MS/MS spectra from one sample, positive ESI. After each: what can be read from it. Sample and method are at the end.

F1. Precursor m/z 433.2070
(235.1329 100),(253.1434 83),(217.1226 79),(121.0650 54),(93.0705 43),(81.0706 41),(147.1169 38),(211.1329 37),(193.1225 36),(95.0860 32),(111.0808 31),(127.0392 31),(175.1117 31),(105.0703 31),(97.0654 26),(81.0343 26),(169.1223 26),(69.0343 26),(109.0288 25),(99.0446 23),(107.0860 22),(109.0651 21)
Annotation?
Ion C20H33O10+, likely [M+H]+ of C20H32O10; structure open. Collision energy 27.5.
Peak assignments: 69.0343 C4H5O+ | 81.0343 C5H5O+ | 81.0706 C6H9+ | 93.0705 C7H9+ | 95.0860 C7H11+ | 97.0654 C6H9O+ | 99.0446 C5H7O2+ | 105.0703 C8H9+ | 107.0860 C8H11+ | 109.0288 C6H5O2+ | 109.0651 C7H9O+ | 111.0808 C7H11O+ | 121.0650 C8H9O+ | 127.0392 C6H7O3+ | 147.1169 C11H15+ | 169.1223 C10H17O2+ | 175.1117 C12H15O+ | 193.1225 C12H17O2+ | 211.1329 C12H19O3+ | 217.1226 C14H17O2+ | 235.1329 C14H19O3+ | 253.1434 C14H21O4+

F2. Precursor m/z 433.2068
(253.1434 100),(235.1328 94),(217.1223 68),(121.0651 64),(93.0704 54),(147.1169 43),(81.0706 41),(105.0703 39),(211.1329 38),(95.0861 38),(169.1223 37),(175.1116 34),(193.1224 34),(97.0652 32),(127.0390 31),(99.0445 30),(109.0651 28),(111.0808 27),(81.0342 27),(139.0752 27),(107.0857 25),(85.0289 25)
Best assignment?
Ion C20H33O10+, likely [M+H]+ of C20H32O10; structure open. Collision energy 27.5.
Peak assignments: 81.0342 C5H5O+ | 81.0706 C6H9+ | 85.0289 C4H5O2+ | 93.0704 C7H9+ | 95.0861 C7H11+ | 97.0652 C6H9O+ | 99.0445 C5H7O2+ | 105.0703 C8H9+ | 107.0857 C8H11+ | 109.0651 C7H9O+ | 111.0808 C7H11O+ | 121.0651 C8H9O+ | 127.0390 C6H7O3+ | 139.0752 C8H11O2+ | 147.1169 C11H15+ | 169.1223 C10H17O2+ | 175.1116 C12H15O+ | 193.1224 C12H17O2+ | 211.1329 C12H19O3+ | 217.1223 C14H17O2+ | 235.1328 C14H19O3+ | 253.1434 C14H21O4+

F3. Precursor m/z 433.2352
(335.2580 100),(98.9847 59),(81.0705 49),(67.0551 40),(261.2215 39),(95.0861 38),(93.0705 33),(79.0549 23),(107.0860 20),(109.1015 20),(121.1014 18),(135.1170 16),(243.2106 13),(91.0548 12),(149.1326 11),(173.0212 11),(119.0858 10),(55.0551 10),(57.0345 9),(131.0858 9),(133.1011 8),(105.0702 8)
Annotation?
The ion is C21H38O7P+. Collision energy 27.5.
Peak assignments: 55.0551 C4H7+ | 57.0345 C3H5O+ | 67.0551 C5H7+ | 79.0549 C6H7+ | 81.0705 C6H9+ | 91.0548 C7H7+ | 93.0705 C7H9+ | 95.0861 C7H11+ | 98.9847 H4O4P+ | 105.0702 C8H9+ | 107.0860 C8H11+ | 109.1015 C8H13+ | 119.0858 C9H11+ | 121.1014 C9H13+ | 131.0858 C10H11+ | 133.1011 C10H13+ | 135.1170 C10H15+ | 149.1326 C11H17+ | 173.0212 C3H10O6P+ | 243.2106 C18H27+ | 261.2215 C18H29O+

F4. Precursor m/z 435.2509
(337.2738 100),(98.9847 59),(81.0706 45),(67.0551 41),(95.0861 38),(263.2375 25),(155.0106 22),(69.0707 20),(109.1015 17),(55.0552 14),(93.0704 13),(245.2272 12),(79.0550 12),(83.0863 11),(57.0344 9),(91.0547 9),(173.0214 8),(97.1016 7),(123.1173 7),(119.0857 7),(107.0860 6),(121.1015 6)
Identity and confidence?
A weak lead: LPA 18:2, C21H39O7P, [M+H]+. Collision energy 27.5.
Peak assignments: 55.0552 C4H7+ | 57.0344 C3H5O+ | 67.0551 C5H7+ | 69.0707 C5H9+ | 79.0550 C6H7+ | 81.0706 C6H9+ | 83.0863 C6H11+ | 91.0547 C7H7+ | 93.0704 C7H9+ | 95.0861 C7H11+ | 97.1016 C7H13+ | 98.9847 H4O4P+ | 107.0860 C8H11+ | 109.1015 C8H13+ | 119.0857 C9H11+ | 121.1015 C9H13+ | 123.1173 C9H15+ | 155.0106 C3H8O5P+ | 173.0214 C3H10O6P+ | 245.2272 C18H29+ | 263.2375 C18H31O+ | 337.2738 C21H37O3+ (loss of H3PO4)

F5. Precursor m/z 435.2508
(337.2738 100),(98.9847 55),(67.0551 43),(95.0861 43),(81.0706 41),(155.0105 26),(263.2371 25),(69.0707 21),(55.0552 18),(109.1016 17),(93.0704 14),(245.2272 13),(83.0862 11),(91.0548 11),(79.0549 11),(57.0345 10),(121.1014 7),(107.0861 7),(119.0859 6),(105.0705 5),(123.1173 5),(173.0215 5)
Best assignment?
The ion is C21H40O7P+. Collision energy 27.5.
Peak assignments: 55.0552 C4H7+ | 57.0345 C3H5O+ | 67.0551 C5H7+ | 69.0707 C5H9+ | 79.0549 C6H7+ | 81.0706 C6H9+ | 83.0862 C6H11+ | 91.0548 C7H7+ | 93.0704 C7H9+ | 95.0861 C7H11+ | 98.9847 H4O4P+ | 105.0705 C8H9+ | 107.0861 C8H11+ | 109.1016 C8H13+ | 119.0859 C9H11+ | 121.1014 C9H13+ | 123.1173 C9H15+ | 155.0105 C3H8O5P+ | 173.0215 C3H10O6P+ | 245.2272 C18H29+ | 263.2371 C18H31O+

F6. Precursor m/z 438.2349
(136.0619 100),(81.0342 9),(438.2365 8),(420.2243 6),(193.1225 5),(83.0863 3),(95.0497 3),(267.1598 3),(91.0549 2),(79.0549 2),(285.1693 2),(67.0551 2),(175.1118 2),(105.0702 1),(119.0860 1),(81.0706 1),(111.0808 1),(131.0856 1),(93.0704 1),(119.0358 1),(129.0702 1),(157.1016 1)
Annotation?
Ion C20H32N5O6+, likely [M+H]+ of C20H31N5O6; structure open. Collision energy 27.5.
Peak assignments: 81.0342 C5H5O+ | 193.1225 C12H17O2+ | 420.2243 C20H30N5O5+ (loss of H2O) | 438.2365 precursor

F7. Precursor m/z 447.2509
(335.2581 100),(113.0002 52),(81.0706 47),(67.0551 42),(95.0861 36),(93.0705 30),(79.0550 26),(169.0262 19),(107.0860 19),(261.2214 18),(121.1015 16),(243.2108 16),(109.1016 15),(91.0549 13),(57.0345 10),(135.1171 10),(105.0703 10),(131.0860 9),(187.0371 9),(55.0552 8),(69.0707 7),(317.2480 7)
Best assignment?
Tentative composition C22H40O7P+. Collision energy 27.5.
Peak assignments: 55.0552 C4H7+ | 57.0345 C3H5O+ | 67.0551 C5H7+ | 69.0707 C5H9+ | 79.0550 C6H7+ | 81.0706 C6H9+ | 91.0549 C7H7+ | 93.0705 C7H9+ | 95.0861 C7H11+ | 105.0703 C8H9+ | 107.0860 C8H11+ | 109.1016 C8H13+ | 113.0002 CH6O4P+ | 121.1015 C9H13+ | 131.0860 C10H11+ | 135.1171 C10H15+ | 169.0262 C4H10O5P+ | 187.0371 C4H12O6P+ | 243.2108 C18H27+ | 261.2214 C18H29O+ | 317.2480 C21H33O2+ | 335.2581 C21H35O3+
Candidates for C22H39O7P [M+H]+, with the chance of each: 17% CCC=CCC=CCC=CCCCCCCCC(=O)OCC(O)COP(=O)(O)OC (in silico) | 83% none of these

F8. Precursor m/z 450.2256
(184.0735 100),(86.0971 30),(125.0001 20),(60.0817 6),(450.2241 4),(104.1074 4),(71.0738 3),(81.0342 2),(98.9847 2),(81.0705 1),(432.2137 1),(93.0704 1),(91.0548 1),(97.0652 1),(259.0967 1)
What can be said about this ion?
Ion C20H37NO8P+, likely [M+H]+ of C20H36NO8P; structure open. Collision energy 27.5.
Peak assignments: 60.0817 C3H10N+ | 86.0971 C5H12N+ | 125.0001 C2H6O4P+ | 184.0735 C5H15NO4P+ | 450.2241 precursor
Candidates for C20H36NO8P [M+H]+, with the chance of each: 12% CCCC=CC(=O)OCC(COP(=O)([O-])OCC[N+](C)(C)C)OC(=O)C=CCCC (in silico) | 88% none of these

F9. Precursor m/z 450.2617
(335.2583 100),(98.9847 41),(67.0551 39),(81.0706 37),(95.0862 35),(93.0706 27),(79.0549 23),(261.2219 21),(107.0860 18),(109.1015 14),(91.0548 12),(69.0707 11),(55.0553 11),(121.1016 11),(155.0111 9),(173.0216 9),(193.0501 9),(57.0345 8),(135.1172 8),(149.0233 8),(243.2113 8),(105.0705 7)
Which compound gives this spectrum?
The ion is C21H41NO7P+. Collision energy 27.5.
Peak assignments: 55.0553 C4H7+ | 57.0345 C3H5O+ | 67.0551 C5H7+ | 69.0707 C5H9+ | 79.0549 C6H7+ | 81.0706 C6H9+ | 91.0548 C7H7+ | 93.0706 C7H9+ | 95.0862 C7H11+ | 98.9847 H4O4P+ | 105.0705 C8H9+ | 107.0860 C8H11+ | 109.1015 C8H13+ | 121.1016 C9H13+ | 135.1172 C10H15+ | 149.0233 C8H5O3+ | 155.0111 C3H8O5P+ | 173.0216 C3H10O6P+ | 193.0501 C10H9O4+ | 243.2113 C18H27+ | 261.2219 C18H29O+

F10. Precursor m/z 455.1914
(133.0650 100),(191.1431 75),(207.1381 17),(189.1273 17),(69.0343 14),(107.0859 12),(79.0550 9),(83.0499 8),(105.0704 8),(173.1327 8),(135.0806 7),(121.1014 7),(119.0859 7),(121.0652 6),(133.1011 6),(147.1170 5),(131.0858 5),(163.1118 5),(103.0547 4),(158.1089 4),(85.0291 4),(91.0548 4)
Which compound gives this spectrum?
Tentative composition C22H31O10+. Collision energy 27.5.
Peak assignments: 69.0343 C4H5O+ | 79.0550 C6H7+ | 83.0499 C5H7O+ | 85.0291 C4H5O2+ | 103.0547 C8H7+ | 105.0704 C8H9+ | 107.0859 C8H11+ | 119.0859 C9H11+ | 121.0652 C8H9O+ | 121.1014 C9H13+ | 131.0858 C10H11+ | 133.0650 C9H9O+ | 133.1011 C10H13+ | 135.0806 C9H11O+ | 147.1170 C11H15+ | 163.1118 C11H15O+ | 173.1327 C13H17+ | 189.1273 C13H17O+ | 191.1431 C13H19O+ | 207.1381 C13H19O2+

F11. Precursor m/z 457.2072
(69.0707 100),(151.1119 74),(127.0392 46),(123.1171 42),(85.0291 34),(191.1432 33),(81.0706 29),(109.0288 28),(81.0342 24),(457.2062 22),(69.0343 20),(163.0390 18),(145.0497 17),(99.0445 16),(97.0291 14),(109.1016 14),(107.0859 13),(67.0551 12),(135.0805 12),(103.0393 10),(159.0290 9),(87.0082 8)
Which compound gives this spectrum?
Tentative composition C22H33O10+. Collision energy 27.5.
Peak assignments: 67.0551 C5H7+ | 69.0343 C4H5O+ | 69.0707 C5H9+ | 81.0342 C5H5O+ | 81.0706 C6H9+ | 85.0291 C4H5O2+ | 87.0082 C3H3O3+ | 97.0291 C5H5O2+ | 99.0445 C5H7O2+ | 103.0393 C4H7O3+ | 107.0859 C8H11+ | 109.0288 C6H5O2+ | 109.1016 C8H13+ | 123.1171 C9H15+ | 127.0392 C6H7O3+ | 135.0805 C9H11O+ | 145.0497 C6H9O4+ | 151.1119 C10H15O+ | 159.0290 C6H7O5+ | 163.0390 C9H7O3+ | 191.1432 C13H19O+ | 457.2062 precursor

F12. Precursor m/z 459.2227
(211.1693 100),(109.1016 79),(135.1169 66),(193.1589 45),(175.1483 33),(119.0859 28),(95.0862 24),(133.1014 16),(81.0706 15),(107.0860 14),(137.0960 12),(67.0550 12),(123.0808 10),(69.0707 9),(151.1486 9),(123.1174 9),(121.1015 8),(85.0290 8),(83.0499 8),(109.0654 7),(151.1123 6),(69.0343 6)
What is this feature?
[M+H]+ of C22H34O10; a weak lead is CC1=CC(=O)CC(C)(C)C1CCC(C)OC1OC(COC(=O)CC(=O)O)C(O)C(O)C1O or something close to it. Collision energy 27.5.
Peak assignments: 67.0550 C5H7+ | 69.0343 C4H5O+ | 69.0707 C5H9+ | 81.0706 C6H9+ | 83.0499 C5H7O+ | 85.0290 C4H5O2+ | 95.0862 C7H11+ | 107.0860 C8H11+ | 109.0654 C7H9O+ | 109.1016 C8H13+ | 119.0859 C9H11+ | 121.1015 C9H13+ | 123.0808 C8H11O+ | 123.1174 C9H15+ | 133.1014 C10H13+ | 135.1169 C10H15+ | 137.0960 C9H13O+ | 151.1123 C10H15O+ | 151.1486 C11H19+ | 175.1483 C13H19+ | 193.1589 C13H21O+ | 211.1693 C13H23O2+
Candidates for C22H34O10 [M+H]+, with the chance of each: 69% CC1=CC(=O)CC(C)(C)C1CCC(C)OC1OC(COC(=O)CC(=O)O)C(O)C(O)C1O | 31% none of these

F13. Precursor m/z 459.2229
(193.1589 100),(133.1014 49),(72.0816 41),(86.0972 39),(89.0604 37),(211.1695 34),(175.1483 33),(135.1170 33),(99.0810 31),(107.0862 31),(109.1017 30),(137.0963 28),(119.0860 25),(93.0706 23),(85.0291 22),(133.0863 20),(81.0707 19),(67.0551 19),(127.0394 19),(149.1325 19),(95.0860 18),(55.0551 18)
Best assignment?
Neutral losses: C12H20O10 to 135.1170. Fragments with one fitting formula: 149.1325 C11H17+, 137.0963 C9H13O+, 135.1170 C10H15+, 133.1014 C10H13+, 133.0863 C6H13O3+, 127.0394 C6H7O3+, 119.0860 C9H11+, 109.1017 C8H13+, 107.0862 C8H11+, 99.0810 C6H11O+, 95.0860 C7H11+, 93.0706 C7H9+, 89.0604 C4H9O2+, 86.0972 C5H12N+, 85.0291 C4H5O2+, 81.0707 C6H9+. Collision energy 27.5.

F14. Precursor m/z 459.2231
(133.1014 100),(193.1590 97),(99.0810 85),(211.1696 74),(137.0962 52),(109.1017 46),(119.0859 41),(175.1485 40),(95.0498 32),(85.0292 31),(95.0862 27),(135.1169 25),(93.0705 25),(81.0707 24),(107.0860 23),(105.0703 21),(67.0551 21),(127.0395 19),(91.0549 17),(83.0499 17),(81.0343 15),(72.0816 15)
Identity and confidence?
Neutral losses: C12H20O10 to 135.1169. Fragments with one fitting formula: 137.0962 C9H13O+, 135.1169 C10H15+, 133.1014 C10H13+, 127.0395 C6H7O3+, 119.0859 C9H11+, 109.1017 C8H13+, 107.0860 C8H11+, 105.0703 C8H9+, 99.0810 C6H11O+, 95.0862 C7H11+, 95.0498 C6H7O+, 93.0705 C7H9+, 91.0549 C7H7+, 85.0292 C4H5O2+, 83.0499 C5H7O+, 81.0707 C6H9+, 81.0343 C5H5O+. Collision energy 27.5.

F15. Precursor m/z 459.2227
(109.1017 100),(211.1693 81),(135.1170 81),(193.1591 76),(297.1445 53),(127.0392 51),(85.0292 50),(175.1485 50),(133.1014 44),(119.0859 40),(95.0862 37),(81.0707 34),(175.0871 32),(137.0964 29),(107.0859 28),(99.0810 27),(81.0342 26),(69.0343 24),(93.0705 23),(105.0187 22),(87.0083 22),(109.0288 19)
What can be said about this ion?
Neutral losses: C12H20O10 to 135.1170. Fragments with one fitting formula: 137.0964 C9H13O+, 135.1170 C10H15+, 133.1014 C10H13+, 127.0392 C6H7O3+, 119.0859 C9H11+, 109.1017 C8H13+, 109.0288 C6H5O2+, 107.0859 C8H11+, 105.0187 C3H5O4+, 99.0810 C6H11O+, 95.0862 C7H11+, 93.0705 C7H9+, 87.0083 C3H3O3+, 85.0292 C4H5O2+, 81.0707 C6H9+, 81.0342 C5H5O+. Collision energy 27.5.

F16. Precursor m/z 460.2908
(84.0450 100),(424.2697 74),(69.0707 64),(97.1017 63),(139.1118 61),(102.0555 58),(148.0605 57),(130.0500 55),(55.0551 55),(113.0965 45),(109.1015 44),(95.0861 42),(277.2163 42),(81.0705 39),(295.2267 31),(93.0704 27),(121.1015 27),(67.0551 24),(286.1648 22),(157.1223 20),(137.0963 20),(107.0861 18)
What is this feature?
Ion C23H42NO8+, likely [M+H]+ of C23H41NO8; structure open. Collision energy 27.5.
Peak assignments: 55.0551 C4H7+ | 67.0551 C5H7+ | 69.0707 C5H9+ | 81.0705 C6H9+ | 84.0450 C4H6NO+ | 93.0704 C7H9+ | 95.0861 C7H11+ | 97.1017 C7H13+ | 102.0555 C4H8NO2+ | 107.0861 C8H11+ | 109.1015 C8H13+ | 113.0965 C7H13O+ | 121.1015 C9H13+ | 130.0500 C5H8NO3+ | 137.0963 C9H13O+ | 139.1118 C9H15O+ | 148.0605 C5H10NO4+ | 157.1223 C9H17O2+ | 277.2163 C18H29O2+ | 424.2697 C23H38NO6+ (loss of 2 H2O)

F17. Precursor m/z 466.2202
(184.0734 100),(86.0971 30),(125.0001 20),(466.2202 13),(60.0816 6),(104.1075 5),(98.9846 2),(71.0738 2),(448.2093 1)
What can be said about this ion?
Tentative composition C20H37NO9P+. Collision energy 27.5.
Peak assignments: 60.0816 C3H10N+ | 86.0971 C5H12N+ | 104.1075 C5H14NO+ | 125.0001 C2H6O4P+ | 184.0734 C5H15NO4P+ | 466.2202 precursor

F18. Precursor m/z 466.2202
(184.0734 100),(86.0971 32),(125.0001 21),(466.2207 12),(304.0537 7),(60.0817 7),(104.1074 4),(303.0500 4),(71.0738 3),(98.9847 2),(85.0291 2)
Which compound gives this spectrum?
Tentative composition C20H37NO9P+. Collision energy 27.5.
Peak assignments: 60.0817 C3H10N+ | 86.0971 C5H12N+ | 104.1074 C5H14NO+ | 125.0001 C2H6O4P+ | 184.0734 C5H15NO4P+ | 466.2207 precursor

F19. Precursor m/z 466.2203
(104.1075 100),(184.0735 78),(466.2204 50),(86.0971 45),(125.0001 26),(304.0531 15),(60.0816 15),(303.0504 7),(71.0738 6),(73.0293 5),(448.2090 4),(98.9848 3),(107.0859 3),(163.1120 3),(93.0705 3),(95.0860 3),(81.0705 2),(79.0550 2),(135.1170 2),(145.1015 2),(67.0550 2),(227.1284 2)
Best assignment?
Tentative composition C20H37NO9P+. Collision energy 27.5.
Peak assignments: 60.0816 C3H10N+ | 73.0293 C3H5O2+ | 86.0971 C5H12N+ | 104.1075 C5H14NO+ | 125.0001 C2H6O4P+ | 184.0735 C5H15NO4P+ | 466.2204 precursor

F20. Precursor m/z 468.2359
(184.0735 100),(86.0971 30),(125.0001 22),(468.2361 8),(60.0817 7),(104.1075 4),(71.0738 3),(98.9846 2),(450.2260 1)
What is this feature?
A weak lead: LPC 12:2;O2, C20H38NO9P, [M+H]+. Collision energy 27.5.
Peak assignments: 60.0817 C3H10N+ | 86.0971 C5H12N+ | 125.0001 C2H6O4P+ | 184.0735 C5H15NO4P+ | 468.2361 precursor

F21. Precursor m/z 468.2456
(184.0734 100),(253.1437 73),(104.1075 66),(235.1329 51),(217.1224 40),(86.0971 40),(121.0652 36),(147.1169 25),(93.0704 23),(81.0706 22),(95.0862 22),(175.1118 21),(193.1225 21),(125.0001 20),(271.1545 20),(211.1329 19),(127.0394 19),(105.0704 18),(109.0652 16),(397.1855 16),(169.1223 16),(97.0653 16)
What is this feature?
Fragments with one fitting formula: 147.1169 C11H15+, 127.0394 C6H7O3+, 121.0652 C8H9O+, 109.0652 C7H9O+, 105.0704 C8H9+, 104.1075 C5H14NO+, 97.0653 C6H9O+, 95.0862 C7H11+, 93.0704 C7H9+, 86.0971 C5H12N+, 81.0706 C6H9+. Collision energy 27.5.

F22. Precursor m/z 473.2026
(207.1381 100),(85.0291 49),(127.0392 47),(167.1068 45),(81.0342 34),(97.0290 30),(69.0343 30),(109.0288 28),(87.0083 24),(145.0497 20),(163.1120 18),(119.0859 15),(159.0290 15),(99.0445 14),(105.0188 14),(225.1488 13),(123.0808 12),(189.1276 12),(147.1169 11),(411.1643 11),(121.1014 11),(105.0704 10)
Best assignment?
Ion C22H33O11+, likely [M+H]+ of C22H32O11; structure open. Collision energy 27.5.
Peak assignments: 69.0343 C4H5O+ | 81.0342 C5H5O+ | 85.0291 C4H5O2+ | 87.0083 C3H3O3+ | 97.0290 C5H5O2+ | 99.0445 C5H7O2+ | 105.0188 C3H5O4+ | 105.0704 C8H9+ | 109.0288 C6H5O2+ | 119.0859 C9H11+ | 121.1014 C9H13+ | 123.0808 C8H11O+ | 127.0392 C6H7O3+ | 145.0497 C6H9O4+ | 147.1169 C11H15+ | 159.0290 C6H7O5+ | 163.1120 C11H15O+ | 167.1068 C10H15O2+ | 189.1276 C13H17O+ | 207.1381 C13H19O2+ | 225.1488 C13H21O3+

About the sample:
Organism listed for the study: Canna indica
Instrument: Q Exactive
Title: Reference metabolome of Canna indica, several tissues, redundant spectra removed
